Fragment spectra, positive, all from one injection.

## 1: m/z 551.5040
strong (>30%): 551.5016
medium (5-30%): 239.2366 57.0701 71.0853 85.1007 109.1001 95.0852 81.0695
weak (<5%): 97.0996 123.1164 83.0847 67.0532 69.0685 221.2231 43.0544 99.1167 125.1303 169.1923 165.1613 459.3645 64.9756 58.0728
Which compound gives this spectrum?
Best ion formula, uncertain: C35H67O4+.
Assigned peaks: 551.5016: C35H67O4+ precursor; 239.2366: C16H31O+; 123.1164: C9H15+; 109.1001: C8H13+; 99.1167: C7H15+; 95.0852: C7H11+; 85.1007: C6H13+; 83.0847: C6H11+; 81.0695: C6H9+; 71.0853: C5H11+; 67.0532: C5H7+; 57.0701: C4H9+; 43.0544: C3H7+

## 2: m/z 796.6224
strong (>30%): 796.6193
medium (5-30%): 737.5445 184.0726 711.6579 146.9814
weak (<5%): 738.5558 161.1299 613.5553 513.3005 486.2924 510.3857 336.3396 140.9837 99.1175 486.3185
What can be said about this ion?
Best ion formula, uncertain: C44H88NNaO7P+.
Assigned peaks: 796.6193: C44H88NNaO7P+ precursor; 737.5445: C41H79NaO7P+; 613.5553: C41H73O3+; 486.2924: C23H46NNaO6P+; 146.9814: C2H5NaO4P+; 99.1175: C7H15+

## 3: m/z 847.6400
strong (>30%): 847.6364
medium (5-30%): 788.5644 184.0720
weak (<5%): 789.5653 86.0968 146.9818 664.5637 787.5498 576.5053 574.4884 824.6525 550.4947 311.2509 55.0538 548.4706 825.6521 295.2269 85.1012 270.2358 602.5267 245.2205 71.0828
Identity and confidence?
Likely the lipid PC O-40:4 (C48H90NO7P, [M+Na]+). What was isolated is the M+1 isotope of that ion.

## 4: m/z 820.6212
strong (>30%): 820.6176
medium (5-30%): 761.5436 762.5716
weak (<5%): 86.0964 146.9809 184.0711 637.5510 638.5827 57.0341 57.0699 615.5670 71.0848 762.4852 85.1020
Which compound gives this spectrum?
Precursor loses C3H9N to 761.5436. Low-mass fragments fit 86.0964 C5H12N+, 71.0848 C5H11+, 57.0699 C4H9+, 57.0341 C3H5O+.

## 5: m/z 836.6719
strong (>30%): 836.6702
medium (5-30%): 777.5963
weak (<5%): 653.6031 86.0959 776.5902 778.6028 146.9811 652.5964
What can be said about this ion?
Precursor loses C3H9N to 777.5963. Low-mass fragments fit 86.0959 C5H12N+. Possible markers: 86.0959 (leucine or isoleucine immonium).

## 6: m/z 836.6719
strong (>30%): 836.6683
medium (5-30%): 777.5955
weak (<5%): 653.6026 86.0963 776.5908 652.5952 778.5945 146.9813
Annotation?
Precursor loses C3H9N to 777.5955. Low-mass fragments fit 86.0963 C5H12N+. Possible markers: 86.0963 (leucine or isoleucine immonium).

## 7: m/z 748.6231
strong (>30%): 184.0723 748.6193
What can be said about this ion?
Likely the lipid PC O-34:0 (C42H86NO7P, [M+H]+). A better scan would help confirm this.
Assigned peaks: 748.6193: C42H87NO7P+ precursor; 184.0723: C5H15NO4P+

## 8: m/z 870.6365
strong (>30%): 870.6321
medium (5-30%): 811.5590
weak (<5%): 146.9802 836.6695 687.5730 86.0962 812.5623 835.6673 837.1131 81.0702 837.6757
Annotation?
Likely the lipid PC O-42:6 (C50H90NO7P, [M+Na]+). Another ion of the same compound would help confirm this.
Assigned peaks: 870.6321: C50H90NNaO7P+ precursor; 811.5590: C47H81NaO7P+; 86.0962: C5H12N+

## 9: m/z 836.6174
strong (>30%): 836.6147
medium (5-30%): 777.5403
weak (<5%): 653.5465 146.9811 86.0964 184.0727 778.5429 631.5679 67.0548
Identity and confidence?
Best ion formula, uncertain: C46H88NNaO8P+.
Assigned peaks: 836.6147: C46H88NNaO8P+ precursor; 777.5403: C43H79NaO8P+; 146.9811: C2H5NaO4P+; 86.0964: C5H12N+; 67.0548: C5H7+

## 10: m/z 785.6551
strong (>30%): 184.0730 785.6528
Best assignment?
Likely the lipid SM 40:2;O2 (C45H89N2O6P, [M+H]+).
Assigned peaks: 785.6528: C45H90N2O6P+ precursor; 184.0730: C5H15NO4P+

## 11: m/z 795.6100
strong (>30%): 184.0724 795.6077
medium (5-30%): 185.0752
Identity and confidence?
Likely the lipid PC O-38:5 (C46H84NO7P, [M+H]+). What was isolated is the M+1 isotope of that ion.

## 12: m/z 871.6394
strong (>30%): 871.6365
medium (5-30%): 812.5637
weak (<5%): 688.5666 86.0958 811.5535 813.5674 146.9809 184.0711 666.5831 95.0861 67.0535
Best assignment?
Precursor loses C3H9N to 812.5637. Low-mass fragments fit 86.0958 C5H12N+, 67.0535 C5H7+.

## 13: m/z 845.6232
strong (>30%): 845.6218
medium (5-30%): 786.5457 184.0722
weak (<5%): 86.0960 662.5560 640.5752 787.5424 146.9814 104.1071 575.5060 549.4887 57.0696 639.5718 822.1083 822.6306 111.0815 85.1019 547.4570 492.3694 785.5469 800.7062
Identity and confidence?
Best ion formula, uncertain: C48H88NNaO7P+. What was isolated is the M+1 isotope of that ion.

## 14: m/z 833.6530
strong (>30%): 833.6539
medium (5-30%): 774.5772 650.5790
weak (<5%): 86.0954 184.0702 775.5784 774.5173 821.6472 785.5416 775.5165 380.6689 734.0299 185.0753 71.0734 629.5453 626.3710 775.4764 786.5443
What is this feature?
Precursor loses C3H9N to 774.5772. Low-mass fragments fit 86.0954 C5H12N+. Possible markers: 86.0954 (leucine or isoleucine immonium).

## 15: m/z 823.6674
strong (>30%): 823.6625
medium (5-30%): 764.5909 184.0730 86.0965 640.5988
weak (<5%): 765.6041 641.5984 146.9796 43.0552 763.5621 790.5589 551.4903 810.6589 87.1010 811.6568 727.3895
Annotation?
C46H93N2NaO6P+; most likely C46H93N2O6P as [M+Na]+. No structure assigned.
Assigned peaks: 823.6625: C46H93N2NaO6P+ precursor; 764.5909: C43H84NNaO6P+; 86.0965: C5H12N+

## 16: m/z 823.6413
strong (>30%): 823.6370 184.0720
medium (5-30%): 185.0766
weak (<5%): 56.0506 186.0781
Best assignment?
[M+H]+ of PC O-40:5, C48H88NO7P. What was isolated is the M+1 isotope of that ion.

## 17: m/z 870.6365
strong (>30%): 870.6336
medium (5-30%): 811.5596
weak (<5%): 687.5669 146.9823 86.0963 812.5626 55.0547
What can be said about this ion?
Precursor loses C3H9N to 811.5596. Low-mass fragments fit 86.0963 C5H12N+.

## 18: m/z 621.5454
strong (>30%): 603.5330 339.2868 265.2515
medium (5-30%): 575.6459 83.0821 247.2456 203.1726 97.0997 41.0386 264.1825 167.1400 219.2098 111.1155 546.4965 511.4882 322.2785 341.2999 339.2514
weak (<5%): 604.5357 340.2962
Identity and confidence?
Best ion formula, uncertain: C39H73O5+. Another ion of the same compound would help confirm this.
Assigned peaks: 603.5330: C39H71O4+; 511.4882: C36H63O+; 339.2514: C20H35O4+; 265.2515: C18H33O+; 219.2098: C16H27+; 41.0386: C3H5+

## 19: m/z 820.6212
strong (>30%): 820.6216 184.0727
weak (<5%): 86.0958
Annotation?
C48H87NO7P+; most likely C48H86NO7P as [M+H]+. No structure assigned. Likely class: Glycerophospholipids.
Assigned peaks: 820.6216: C48H87NO7P+ precursor; 184.0727: C5H15NO4P+

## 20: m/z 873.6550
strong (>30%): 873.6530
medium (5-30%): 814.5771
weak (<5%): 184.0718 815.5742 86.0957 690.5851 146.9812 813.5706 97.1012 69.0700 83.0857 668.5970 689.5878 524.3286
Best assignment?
The ion is C50H92NNaO7P+. What was isolated is the M+1 isotope of that ion.

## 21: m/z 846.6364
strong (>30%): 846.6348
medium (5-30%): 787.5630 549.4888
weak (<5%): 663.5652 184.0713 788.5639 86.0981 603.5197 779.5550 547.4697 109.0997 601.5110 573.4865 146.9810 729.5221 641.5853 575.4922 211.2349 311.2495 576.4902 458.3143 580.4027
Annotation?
C48H90NNaO7P+; most likely C48H90NO7P as [M+Na]+. No structure assigned. A better scan would help confirm this.
Assigned peaks: 846.6348: C48H90NNaO7P+ precursor; 787.5630: C45H81NaO7P+; 549.4888: C35H65O4+; 146.9810: C2H5NaO4P+

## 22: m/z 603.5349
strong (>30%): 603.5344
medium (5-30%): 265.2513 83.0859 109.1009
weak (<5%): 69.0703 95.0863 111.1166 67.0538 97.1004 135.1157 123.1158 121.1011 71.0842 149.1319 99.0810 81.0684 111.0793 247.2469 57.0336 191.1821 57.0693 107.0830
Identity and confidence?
Best ion formula, uncertain: C39H71O4+. Likely class: Glycerolipids.
Assigned peaks: 603.5344: C39H71O4+ precursor; 265.2513: C18H33O+; 149.1319: C11H17+; 135.1157: C10H15+; 123.1158: C9H15+; 121.1011: C9H13+; 111.1166: C8H15+; 111.0793: C7H11O+; 109.1009: C8H13+; 99.0810: C6H11O+; 97.1004: C7H13+; 83.0859: C6H11+; 69.0703: C5H9+; 67.0538: C5H7+; 57.0693: C4H9+; 57.0336: C3H5O+

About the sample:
Organism: Homo sapiens
Mass spectrometer: 6545 Q-TOF LC/MS
Study: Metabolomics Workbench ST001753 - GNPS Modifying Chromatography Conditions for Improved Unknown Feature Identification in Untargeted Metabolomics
Tags: GNPS
